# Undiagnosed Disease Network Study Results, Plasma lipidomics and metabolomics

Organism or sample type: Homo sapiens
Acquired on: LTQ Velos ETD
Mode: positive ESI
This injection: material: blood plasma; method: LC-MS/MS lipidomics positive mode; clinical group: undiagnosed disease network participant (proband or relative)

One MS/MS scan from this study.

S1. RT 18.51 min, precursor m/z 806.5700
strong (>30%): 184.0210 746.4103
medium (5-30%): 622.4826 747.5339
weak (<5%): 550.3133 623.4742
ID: Ion formula probably C46H81NO8P+. This scan alone may not settle the call.
